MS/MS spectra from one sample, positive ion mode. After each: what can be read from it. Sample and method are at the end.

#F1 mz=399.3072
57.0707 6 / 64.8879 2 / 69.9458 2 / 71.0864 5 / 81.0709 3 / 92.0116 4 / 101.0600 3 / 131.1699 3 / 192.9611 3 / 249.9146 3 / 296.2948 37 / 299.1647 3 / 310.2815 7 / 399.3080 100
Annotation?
Ion formula C21H44NaO5+; adduct and structure open. Another ion of the same compound would help confirm this. tR 2380 s.

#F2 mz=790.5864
57.0707 25 [C4H9+] / 71.0862 29 [C5H11+] / 73.0655 8 [C4H9O+] / 85.1017 18 [C6H13+] / 87.0446 14 [C4H7O2+] / 89.0602 100 [C4H9O2+] / 92.0131 8 / 133.0858 42 [C6H13O3+] / 177.1123 16 [C8H17O4+] / 271.2632 12 [C17H35O2+] / 742.5903 8 / 773.5585 19 / 787.7131 7 / 790.5859 62 [C39H84NO14+ (precursor)]
What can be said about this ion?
Ion C39H84NO14+, likely [M+NH4]+ of C39H80O14; structure open. Estimated probability 0.87. tR 2381 s.
Possible structures for C39H80O14 [M+NH4]+ (probability): CCCCCCCCCCCCCOCCOCCOCCOCCOCCOCCOCCOCCOCCOCCOCCOCCOCCO 26%; CC(C)CCCCCCCCCCOCCOCCOCCOCCOCCOCCOCCOCCOCCOCCOCCOCCOCCO 5%; something else 69%

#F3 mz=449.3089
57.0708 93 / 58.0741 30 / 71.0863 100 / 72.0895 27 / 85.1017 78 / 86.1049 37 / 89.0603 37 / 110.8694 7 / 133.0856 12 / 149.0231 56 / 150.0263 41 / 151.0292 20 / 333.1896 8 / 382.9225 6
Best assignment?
Fragments with one fitting formula: 89.0603 C4H9O2+, 85.1017 C6H13+. Commonly read as 89.0603 (polyethylene glycol unit), though other structures fit. tR 2508 s.

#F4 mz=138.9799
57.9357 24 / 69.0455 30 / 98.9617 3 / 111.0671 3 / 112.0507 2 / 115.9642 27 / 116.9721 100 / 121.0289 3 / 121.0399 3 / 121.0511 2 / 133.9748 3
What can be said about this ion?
Reads as inorganic or metal-containing ion. Estimated probability 0.80. tR 2513 s.

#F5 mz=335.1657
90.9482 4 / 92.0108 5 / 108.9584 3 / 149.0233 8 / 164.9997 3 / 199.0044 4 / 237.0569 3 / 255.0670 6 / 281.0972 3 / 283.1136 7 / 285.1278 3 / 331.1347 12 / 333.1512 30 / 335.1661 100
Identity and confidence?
Fragments with one fitting formula: 149.0233 C8H5O3+. Commonly read as 149.0233 (phthalate), though other structures fit. tR 2521 s.

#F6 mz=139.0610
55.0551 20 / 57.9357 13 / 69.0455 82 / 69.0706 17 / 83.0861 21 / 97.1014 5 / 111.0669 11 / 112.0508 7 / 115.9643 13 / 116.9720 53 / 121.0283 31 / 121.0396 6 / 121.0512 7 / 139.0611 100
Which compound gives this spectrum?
Neutral losses: CO to 111.0669. Fragments with one fitting formula: 121.0512 C5H5N4+, 112.0508 C4H6N3O+, 111.0669 C4H7N4+. tR 2528 s.

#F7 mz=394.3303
57.0708 34 [C4H9+] / 58.0422 5 / 71.0862 28 [C5H11+] / 73.0291 29 [C3H5O2+] / 80.0551 4 / 85.1018 14 [C6H13+] / 86.0970 8 [C5H12N+] / 87.0445 6 [C4H7O2+] / 89.0602 100 / 90.0635 4 / 107.0706 5 [C4H11O3+] / 132.1018 5 [C6H14NO2+] / 133.0857 34 / 177.1119 10
What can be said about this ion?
Best ion formula, uncertain: C24H44NO3+. This scan alone may not settle the call. Estimated probability 0.88. tR 2531 s.

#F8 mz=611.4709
57.0707 32 [C4H9+] / 69.0704 5 [C5H9+] / 71.0862 32 [C5H11+] / 73.0655 8 [C4H9O+] / 85.1016 21 [C6H13+] / 87.0446 6 [C4H7O2+] / 89.0602 100 [C4H9O2+] / 97.1015 6 [C7H13+] / 107.0708 7 [C4H11O3+] / 133.0858 39 [C6H13O3+] / 177.1116 8 [C8H17O4+] / 285.2791 5 [C18H37O2+] / 470.1722 5 / 611.4700 7 [C32H67O10+ (precursor)]
What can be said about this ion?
Tentatively CCCCCCCCCCCCCCOCCOCCOCCOCCOCCOCCOCCOCCOCCO or a related isomer (C32H66O10, [M+H]+). Class: Organooxygen compounds. Estimated probability 0.55. tR 2561 s.
Possible structures for C32H66O10 [M+H]+ (probability): CCCCCCCCCCCCCCOCCOCCOCCOCCOCCOCCOCCOCCOCCO 55%; something else 45%

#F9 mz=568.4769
57.0707 30 [C4H9+] / 71.0863 28 [C5H11+] / 73.0655 10 [C4H9O+] / 85.1017 15 [C6H13+] / 87.0442 9 [C4H7O2+] / 89.0602 100 / 90.0633 13 / 92.0107 13 / 113.1100 9 / 133.0856 48 / 177.1118 18 / 384.3468 8 / 498.4456 10 / 568.4764 74 [C30H66NO8+ (precursor)]
Best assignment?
Tentatively CCCCCCCCCCCCCCCCOCCOCCOCCOCCOCCOCCOCCO or a related isomer (C30H62O8, [M+NH4]+). Class: Organooxygen compounds. Estimated probability 0.62. tR 2584 s.
Possible structures for C30H62O8 [M+NH4]+ (probability): CCCCCCCCCCCCCCCCOCCOCCOCCOCCOCCOCCOCCO 62%; something else 38%

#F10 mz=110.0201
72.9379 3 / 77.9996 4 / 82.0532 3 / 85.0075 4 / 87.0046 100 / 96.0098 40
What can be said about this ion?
Reads as magnesium adduct ion (MgC2H4N3O+). Estimated probability 0.92. tR 2621 s.

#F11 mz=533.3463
54.9752 5 / 56.9112 6 / 56.9491 5 / 57.0708 9 [C4H9+] / 71.0861 8 [C5H11+] / 73.0290 18 [C3H5O2+] / 80.0552 9 / 85.1022 7 [C6H13+] / 89.0602 51 / 90.8924 6 / 100.0022 6 / 133.0859 15 / 520.6028 6 / 533.3472 100 [C31H49O7+ (precursor)]
What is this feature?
Best ion formula, uncertain: C31H49O7+. Estimated probability 0.56. tR 2624 s.

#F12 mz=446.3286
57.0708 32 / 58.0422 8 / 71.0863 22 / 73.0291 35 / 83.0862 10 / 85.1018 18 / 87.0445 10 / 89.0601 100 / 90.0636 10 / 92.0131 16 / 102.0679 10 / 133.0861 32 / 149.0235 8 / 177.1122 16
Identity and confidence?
Fragments with one fitting formula: 133.0861 C6H13O3+, 89.0601 C4H9O2+, 87.0445 C4H7O2+, 85.1018 C6H13+, 83.0862 C6H11+. Commonly read as 133.0861 (polyethylene glycol unit), 89.0601 (polyethylene glycol unit), though other structures fit. tR 2655 s.

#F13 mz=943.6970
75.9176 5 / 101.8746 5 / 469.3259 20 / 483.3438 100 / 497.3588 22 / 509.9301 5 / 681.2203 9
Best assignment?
Ion formula C58H96NaO8+; adduct and structure open. Another ion of the same compound would help confirm this. tR 2655 s.

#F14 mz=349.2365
57.0708 17 [C4H9+] / 71.0863 13 [C5H11+] / 85.1018 13 [C6H13+] / 92.0135 2 / 149.0232 100 [C8H5O3+] / 211.1318 2 / 290.9688 2
Best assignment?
Tentatively 2-O-(8-methylnonyl) 1-O-propyl benzene-1,2-dicarboxylate, CCCOC(=O)c1ccccc1C(=O)OCCCCCCCC(C)C or a related isomer (C21H32O4, [M+H]+). Class: Benzene and substituted derivatives. Estimated probability 0.51. tR 2657 s.

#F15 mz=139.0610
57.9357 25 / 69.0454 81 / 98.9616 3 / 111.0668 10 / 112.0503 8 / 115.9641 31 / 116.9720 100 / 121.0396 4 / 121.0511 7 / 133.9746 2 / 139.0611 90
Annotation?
Fragments with one fitting formula: 121.0511 C5H5N4+, 112.0503 C4H6N3O+, 111.0668 C4H7N4+. tR 2702 s.

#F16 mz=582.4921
57.0706 27 [C4H9+] / 71.0863 34 [C5H11+] / 73.0653 8 [C4H9O+] / 85.1017 22 [C6H13+] / 89.0602 100 / 90.0635 9 / 107.0703 10 [C4H11O3+] / 133.0860 32 / 134.0886 9 / 177.1120 11 / 319.8708 7 / 543.6942 7 / 550.4948 7 / 582.4919 66 [C31H68NO8+ (precursor)]
Which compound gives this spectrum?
Tentatively CCCCCCCCCCCCCCCCCOCCOCCOCCOCCOCCOCCOCCO or a related isomer (C31H64O8, [M+NH4]+). Class: Organooxygen compounds. Estimated probability 0.59. tR 2721 s.
Possible structures for C31H64O8 [M+NH4]+ (probability): CCCCCCCCCCCCCCCCCOCCOCCOCCOCCOCCOCCOCCO 59%; something else 41%

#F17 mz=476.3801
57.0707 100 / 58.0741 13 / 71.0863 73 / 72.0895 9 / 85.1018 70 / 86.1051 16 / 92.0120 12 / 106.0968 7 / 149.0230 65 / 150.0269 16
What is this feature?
Tentatively CC(C)CCCCCCCCCCOC(=O)c1ccccc1C(=O)OCCCCCCC(C)C or a related isomer (C30H50O4, [M+H]+). What was isolated is the M+1 isotope of that ion. Estimated probability 0.51. tR 2735 s.

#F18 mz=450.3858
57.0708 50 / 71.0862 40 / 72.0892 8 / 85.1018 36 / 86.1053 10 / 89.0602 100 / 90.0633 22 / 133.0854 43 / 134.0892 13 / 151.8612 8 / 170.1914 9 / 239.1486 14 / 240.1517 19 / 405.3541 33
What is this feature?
Tentatively CCCCCCCCCCCCCCCOCCOCCOCCOCCOCCO or a related isomer (C25H52O6, [M+H]+). Class: Organooxygen compounds. What was isolated is the M+1 isotope of that ion. Estimated probability 0.56. tR 2747 s.

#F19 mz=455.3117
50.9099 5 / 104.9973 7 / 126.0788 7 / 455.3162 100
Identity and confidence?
Ion formula C27H44NaO4+; adduct and structure open. Another ion of the same compound would help confirm this. tR 2755 s.

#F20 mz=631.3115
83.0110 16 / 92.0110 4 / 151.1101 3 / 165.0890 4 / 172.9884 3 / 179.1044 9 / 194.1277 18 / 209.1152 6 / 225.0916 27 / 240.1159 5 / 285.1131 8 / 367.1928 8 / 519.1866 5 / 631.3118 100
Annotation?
Tentative formulas, best first: C29H52NaO11S+ 0.16. tR 2782 s.

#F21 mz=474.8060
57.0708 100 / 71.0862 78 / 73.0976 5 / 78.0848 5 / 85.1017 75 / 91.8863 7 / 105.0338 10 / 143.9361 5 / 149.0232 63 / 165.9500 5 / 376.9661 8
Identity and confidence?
Fragments with one fitting formula: 149.0232 C8H5O3+, 85.1017 C6H13+, 71.0862 C5H11+. Commonly read as 149.0232 (phthalate), though other structures fit. tR 2790 s.

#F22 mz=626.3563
57.0708 42 [C4H9+] / 71.0862 53 [C5H11+] / 78.9681 7 [CH3S2+] / 85.1016 8 [C6H13+] / 102.9851 94 [C3H3O2S+] / 106.9619 6 [C2H3OS2+] / 122.9569 15 [C2H3O2S2+] / 180.9627 13 [C4H5O4S2+] / 226.9498 100 / 272.9555 23 / 339.0735 7 / 385.0780 13 / 451.1988 9 / 497.2078 7 [C22H41O6S3+]
Annotation?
Best ion formula, uncertain: C30H60NO6S3+. Estimated probability 0.54. tR 2801 s.
Possible structures for C30H56O6S3 [M+NH4]+ (probability): CCCCC(CC)COC(=O)CSSC(SCC(=O)OCC(CC)CCCC)C(=O)OCC(CC)CCCC (in silico) 13%; something else 87%

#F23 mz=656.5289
55.0551 6 [C4H7+] / 57.0707 38 [C4H9+] / 71.0862 37 [C5H11+] / 73.0655 7 [C4H9O+] / 85.1020 19 [C6H13+] / 87.0448 7 [C4H7O2+] / 89.0603 100 / 92.0133 8 / 133.0860 27 / 365.0273 6 / 368.7659 6 / 593.7432 7 / 639.4988 25 / 656.5314 43 [C34H74NO10+ (precursor)]
Best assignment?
Tentatively CCCCCCCCCCCCCCCCOCCOCCOCCOCCOCCOCCOCCOCCOCCO or a related isomer (C34H70O10, [M+NH4]+). Class: Organooxygen compounds. Estimated probability 0.70. tR 2832 s.
Possible structures for C34H70O10 [M+NH4]+ (probability): CCCCCCCCCCCCCCCCOCCOCCOCCOCCOCCOCCOCCOCCOCCO 70%; something else 30%

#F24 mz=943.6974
127.1065 5 / 224.9524 6 / 419.1875 7 [C26H27O5+] / 466.3138 6 / 469.3289 83 [C28H46NaO4+] / 483.3481 34 [C31H47O4+] / 497.3595 100 / 550.6384 7 / 588.2852 7 / 681.2211 11 / 705.8462 7 / 761.2040 7
Annotation?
Best ion formula, uncertain: C58H96NaO8+. Estimated probability 0.55. tR 2874 s.
Possible structures for C29H48O4 [2M+Na]+ (probability): Lexacalcitol, C=C1C(=CC=C2CCCC3(C)C2CCC3C(C)OCCCC(O)(CC)CC)CC(O)CC1O 30%; something else 70%

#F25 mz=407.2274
57.0708 39 [C4H9+] / 58.0740 13 / 71.0862 24 [C5H11+] / 72.0895 7 / 78.9674 8 [CH3S2+] / 85.1017 8 [C6H13+] / 92.0111 10 / 106.9622 7 [C2H3OS2+] / 136.9723 100 [C3H5O2S2+] / 149.0231 17 / 150.0264 17 / 182.9776 54 [C4H7O4S2+] / 270.7129 6 / 287.1068 5
Best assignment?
Ion C20H39O4S2+, likely [M+H]+ of C20H38O4S2; structure open. Estimated probability 0.86. tR 2934 s.
Possible structures for C20H38O4S2 [M+H]+ (probability): CCCCC(CC)COC(=O)CSSCC(=O)OCC(CC)CCCC 40%; CC(C)CCCCCOC(=O)CSSCC(=O)OCCCCCC(C)C 6%; octyl 2-[(2-octoxy-2-oxoethyl)disulfanyl]acetate, CCCCCCCCOC(=O)CSSCC(=O)OCCCCCCCC 4%; something else 50%

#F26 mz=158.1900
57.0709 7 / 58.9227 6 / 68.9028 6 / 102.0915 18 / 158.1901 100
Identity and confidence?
Best ion formula, uncertain: C10H24N+. This scan alone may not settle the call. tR 2949 s.

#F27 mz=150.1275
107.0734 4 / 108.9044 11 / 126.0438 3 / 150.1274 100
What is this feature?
Best ion formula, uncertain: C10H16N+. tR 3022 s.

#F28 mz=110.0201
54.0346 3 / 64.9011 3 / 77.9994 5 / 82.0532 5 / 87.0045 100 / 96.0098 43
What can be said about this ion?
Reads as magnesium adduct ion (MgC2H4N3O+). Estimated probability 0.92. tR 3031 s.

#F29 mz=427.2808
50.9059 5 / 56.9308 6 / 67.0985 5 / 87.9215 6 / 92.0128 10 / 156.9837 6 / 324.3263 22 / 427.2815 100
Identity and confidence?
Ion formula C25H40NaO4+; adduct and structure open. Another ion of the same compound would help confirm this. tR 3059 s.

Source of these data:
Acquired on: Q Exactive
Sample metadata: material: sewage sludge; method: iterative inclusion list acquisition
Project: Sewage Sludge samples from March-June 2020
